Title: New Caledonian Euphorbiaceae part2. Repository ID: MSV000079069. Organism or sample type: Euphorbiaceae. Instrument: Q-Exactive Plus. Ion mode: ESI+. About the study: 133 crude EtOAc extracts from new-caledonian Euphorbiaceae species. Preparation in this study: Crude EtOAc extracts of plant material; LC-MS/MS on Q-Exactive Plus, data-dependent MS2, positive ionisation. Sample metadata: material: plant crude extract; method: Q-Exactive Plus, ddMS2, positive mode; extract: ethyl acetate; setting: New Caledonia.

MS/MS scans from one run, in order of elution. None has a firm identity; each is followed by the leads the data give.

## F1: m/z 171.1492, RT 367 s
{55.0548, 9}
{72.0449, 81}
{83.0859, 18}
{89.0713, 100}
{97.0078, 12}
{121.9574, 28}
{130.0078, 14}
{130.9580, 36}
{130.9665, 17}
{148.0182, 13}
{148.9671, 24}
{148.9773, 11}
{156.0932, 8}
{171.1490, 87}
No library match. Formula: undetermined. Fragments with one fitting formula: 89.0713 C3H9N2O+, 83.0859 C6H11+, 72.0449 C3H6NO+, 55.0548 C4H7+.

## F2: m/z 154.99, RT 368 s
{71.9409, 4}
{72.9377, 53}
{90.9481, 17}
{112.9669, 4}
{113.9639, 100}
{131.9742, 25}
Likely inorganic or metal-containing ion.

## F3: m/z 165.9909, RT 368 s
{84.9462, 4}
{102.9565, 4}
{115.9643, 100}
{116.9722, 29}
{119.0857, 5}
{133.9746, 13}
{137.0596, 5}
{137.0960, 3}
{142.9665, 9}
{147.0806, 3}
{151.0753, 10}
Likely inorganic or metal-containing ion.

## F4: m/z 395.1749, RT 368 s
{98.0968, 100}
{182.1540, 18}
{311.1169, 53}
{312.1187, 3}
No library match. Formula: undetermined. Fragments with one fitting formula: 98.0968 C6H12N+.

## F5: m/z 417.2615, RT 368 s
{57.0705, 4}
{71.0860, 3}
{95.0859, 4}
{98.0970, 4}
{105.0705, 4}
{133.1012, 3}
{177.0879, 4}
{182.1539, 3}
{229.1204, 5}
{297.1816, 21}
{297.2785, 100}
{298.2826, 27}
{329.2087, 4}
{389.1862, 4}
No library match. Formula: undetermined.

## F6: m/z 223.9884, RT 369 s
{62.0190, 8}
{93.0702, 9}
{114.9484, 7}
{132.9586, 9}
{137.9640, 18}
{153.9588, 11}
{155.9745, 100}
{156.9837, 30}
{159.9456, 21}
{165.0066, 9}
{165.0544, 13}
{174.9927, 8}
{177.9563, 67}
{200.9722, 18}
Likely inorganic or metal-containing ion.

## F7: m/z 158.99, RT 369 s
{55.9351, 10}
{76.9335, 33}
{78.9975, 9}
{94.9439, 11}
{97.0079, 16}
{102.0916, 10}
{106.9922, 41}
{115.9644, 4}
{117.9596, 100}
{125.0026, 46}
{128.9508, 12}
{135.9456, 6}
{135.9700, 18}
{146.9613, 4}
Likely inorganic or metal-containing ion.

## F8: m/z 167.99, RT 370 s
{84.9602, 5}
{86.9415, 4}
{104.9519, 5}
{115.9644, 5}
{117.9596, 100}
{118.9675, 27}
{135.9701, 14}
Likely inorganic or metal-containing ion.

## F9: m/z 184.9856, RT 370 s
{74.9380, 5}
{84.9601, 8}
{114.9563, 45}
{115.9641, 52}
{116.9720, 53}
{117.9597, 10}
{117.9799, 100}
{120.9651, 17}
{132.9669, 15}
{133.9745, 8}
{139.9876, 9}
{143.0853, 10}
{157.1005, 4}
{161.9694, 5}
Likely inorganic or metal-containing ion.

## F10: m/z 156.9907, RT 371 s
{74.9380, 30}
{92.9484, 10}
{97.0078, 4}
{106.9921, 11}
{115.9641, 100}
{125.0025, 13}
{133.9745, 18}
Likely inorganic or metal-containing ion. This scan alone may not settle the call.

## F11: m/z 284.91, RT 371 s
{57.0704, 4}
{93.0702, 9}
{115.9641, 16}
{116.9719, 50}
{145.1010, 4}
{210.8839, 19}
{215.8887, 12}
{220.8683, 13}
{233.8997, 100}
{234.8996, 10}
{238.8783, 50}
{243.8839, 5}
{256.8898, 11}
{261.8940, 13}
Likely inorganic or metal-containing ion.

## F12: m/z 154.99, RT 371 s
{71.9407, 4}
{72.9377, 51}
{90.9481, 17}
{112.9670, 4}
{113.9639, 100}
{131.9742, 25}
Likely inorganic or metal-containing ion.

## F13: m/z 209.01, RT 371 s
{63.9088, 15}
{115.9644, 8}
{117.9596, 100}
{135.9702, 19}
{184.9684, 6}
Likely inorganic or metal-containing ion.

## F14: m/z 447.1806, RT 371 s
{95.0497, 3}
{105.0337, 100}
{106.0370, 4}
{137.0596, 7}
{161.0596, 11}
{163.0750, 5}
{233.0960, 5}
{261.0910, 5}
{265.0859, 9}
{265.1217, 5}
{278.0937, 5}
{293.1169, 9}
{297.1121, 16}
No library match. Formula: undetermined.

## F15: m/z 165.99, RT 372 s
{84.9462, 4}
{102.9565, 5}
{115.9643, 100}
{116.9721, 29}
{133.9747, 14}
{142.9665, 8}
Likely inorganic or metal-containing ion.

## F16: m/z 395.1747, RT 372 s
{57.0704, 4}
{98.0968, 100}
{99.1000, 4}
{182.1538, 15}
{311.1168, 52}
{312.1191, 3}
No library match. Formula: undetermined. Fragments with one fitting formula: 98.0968 C6H12N+.

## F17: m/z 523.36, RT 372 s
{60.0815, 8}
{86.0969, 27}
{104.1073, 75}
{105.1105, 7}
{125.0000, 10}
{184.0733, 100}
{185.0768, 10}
Composition C26H53NO7P+; not identified further. Likely class: Glycerophospholipids. What was isolated is the M+1 isotope of that ion.

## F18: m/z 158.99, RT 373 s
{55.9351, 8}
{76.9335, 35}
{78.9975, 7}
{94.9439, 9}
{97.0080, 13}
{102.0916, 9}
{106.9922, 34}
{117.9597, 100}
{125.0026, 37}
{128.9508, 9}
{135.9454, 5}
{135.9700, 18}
Likely inorganic or metal-containing ion.

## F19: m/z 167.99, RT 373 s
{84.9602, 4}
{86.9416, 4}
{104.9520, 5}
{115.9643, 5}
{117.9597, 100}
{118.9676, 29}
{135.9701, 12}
Likely inorganic or metal-containing ion.

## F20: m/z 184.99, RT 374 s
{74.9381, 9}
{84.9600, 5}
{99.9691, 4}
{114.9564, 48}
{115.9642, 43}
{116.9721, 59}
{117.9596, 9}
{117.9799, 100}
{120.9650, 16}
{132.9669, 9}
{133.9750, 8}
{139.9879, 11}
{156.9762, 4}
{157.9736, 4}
Likely inorganic or metal-containing ion.

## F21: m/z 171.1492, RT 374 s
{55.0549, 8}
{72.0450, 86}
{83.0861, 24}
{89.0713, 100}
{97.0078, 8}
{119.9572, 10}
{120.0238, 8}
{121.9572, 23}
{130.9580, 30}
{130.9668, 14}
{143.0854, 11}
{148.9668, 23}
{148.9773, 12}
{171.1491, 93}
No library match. Formula: undetermined. Fragments with one fitting formula: 89.0713 C3H9N2O+, 83.0861 C6H11+, 72.0450 C3H6NO+.

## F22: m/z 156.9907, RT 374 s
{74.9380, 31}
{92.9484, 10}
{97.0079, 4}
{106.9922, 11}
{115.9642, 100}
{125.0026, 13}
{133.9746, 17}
Likely inorganic or metal-containing ion. This scan alone may not settle the call.

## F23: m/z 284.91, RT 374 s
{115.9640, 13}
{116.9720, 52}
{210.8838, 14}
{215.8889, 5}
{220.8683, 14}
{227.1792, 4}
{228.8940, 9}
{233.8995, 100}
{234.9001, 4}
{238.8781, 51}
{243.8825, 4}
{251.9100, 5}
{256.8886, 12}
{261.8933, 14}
Likely inorganic or metal-containing ion.

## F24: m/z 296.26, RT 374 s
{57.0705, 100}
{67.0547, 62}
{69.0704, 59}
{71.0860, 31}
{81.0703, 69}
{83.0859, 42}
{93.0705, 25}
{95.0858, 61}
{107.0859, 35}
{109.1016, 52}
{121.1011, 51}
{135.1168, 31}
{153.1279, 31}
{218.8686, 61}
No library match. Formula: undetermined. Fragments with one fitting formula: 153.1279 C10H17O+, 135.1168 C10H15+, 121.1011 C9H13+, 109.1016 C8H13+, 107.0859 C8H11+, 95.0858 C7H11+, 93.0705 C7H9+, 83.0859 C6H11+, 81.0703 C6H9+, 71.0860 C5H11+, 69.0704 C5H9+, 67.0547 C5H7+.

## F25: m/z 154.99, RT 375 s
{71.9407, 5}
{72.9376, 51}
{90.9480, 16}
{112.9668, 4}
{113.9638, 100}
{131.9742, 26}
Likely inorganic or metal-containing ion.

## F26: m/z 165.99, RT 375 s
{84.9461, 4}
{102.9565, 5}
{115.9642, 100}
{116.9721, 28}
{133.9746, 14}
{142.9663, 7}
Likely inorganic or metal-containing ion.

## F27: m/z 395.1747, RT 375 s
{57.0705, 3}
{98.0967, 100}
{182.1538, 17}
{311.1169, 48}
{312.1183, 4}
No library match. Formula: undetermined. Fragments with one fitting formula: 98.0967 C6H12N+.

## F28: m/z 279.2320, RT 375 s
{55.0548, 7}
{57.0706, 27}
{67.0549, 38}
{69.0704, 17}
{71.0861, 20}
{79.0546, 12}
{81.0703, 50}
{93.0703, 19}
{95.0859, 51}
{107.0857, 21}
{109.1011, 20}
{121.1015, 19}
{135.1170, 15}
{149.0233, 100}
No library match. Formula: undetermined. Fragments with one fitting formula: 135.1170 C10H15+, 121.1015 C9H13+, 109.1011 C8H13+, 107.0857 C8H11+, 95.0859 C7H11+, 93.0703 C7H9+, 81.0703 C6H9+, 79.0546 C6H7+, 71.0861 C5H11+, 69.0704 C5H9+, 55.0548 C4H7+.

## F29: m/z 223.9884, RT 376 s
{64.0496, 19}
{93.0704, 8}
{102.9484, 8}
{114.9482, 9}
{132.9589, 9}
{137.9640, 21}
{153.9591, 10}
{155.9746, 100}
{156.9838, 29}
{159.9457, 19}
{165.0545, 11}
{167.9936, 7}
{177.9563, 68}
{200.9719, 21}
Likely inorganic or metal-containing ion.
